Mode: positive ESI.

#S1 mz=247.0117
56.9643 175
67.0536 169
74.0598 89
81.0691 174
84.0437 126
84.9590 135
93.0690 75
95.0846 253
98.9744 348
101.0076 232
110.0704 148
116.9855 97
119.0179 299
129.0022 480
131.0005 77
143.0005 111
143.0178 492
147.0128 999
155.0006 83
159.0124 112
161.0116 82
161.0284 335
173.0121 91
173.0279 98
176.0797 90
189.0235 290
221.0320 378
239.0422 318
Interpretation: Likely calcium adduct ion: CaC7H11O7+. This scan alone may not settle the call. It comes off at 87 s.

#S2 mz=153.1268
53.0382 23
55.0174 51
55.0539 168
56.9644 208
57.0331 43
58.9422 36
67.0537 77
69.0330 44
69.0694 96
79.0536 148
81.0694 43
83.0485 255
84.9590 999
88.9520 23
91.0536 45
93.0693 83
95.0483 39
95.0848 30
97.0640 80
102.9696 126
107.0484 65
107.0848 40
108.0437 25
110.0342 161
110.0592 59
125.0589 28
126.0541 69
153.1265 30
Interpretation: Ion C10H17O+, likely [M+H]+ of C10H16O; structure open. Some main peaks are unassigned, so the spectrum may be mixed. It comes off at 89 s.

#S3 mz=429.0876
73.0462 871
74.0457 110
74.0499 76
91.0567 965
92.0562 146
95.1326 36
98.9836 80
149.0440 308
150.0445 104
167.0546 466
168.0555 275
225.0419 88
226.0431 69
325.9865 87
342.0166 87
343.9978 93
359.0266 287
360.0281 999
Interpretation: Reads as siloxane background ion. This scan alone may not settle the call. It comes off at 89 s.

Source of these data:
Source: Homo sapiens
MS platform: Orbitrap Fusion Lumos
Preparation in this study: Plasma protein precipitation with cold ethanol, reconstituted; Vanquish UPLC, Acquity HSS T3 C18 column, 350 uL/min, 45 C; Orbitrap Fusion Lumos, positive mode.
Group: suite 3 material C
Extract: cold ethanol protein precipitation
Method: C18 HSS T3, positive mode
Material: plasma (NIST RM 8231 suite)
Data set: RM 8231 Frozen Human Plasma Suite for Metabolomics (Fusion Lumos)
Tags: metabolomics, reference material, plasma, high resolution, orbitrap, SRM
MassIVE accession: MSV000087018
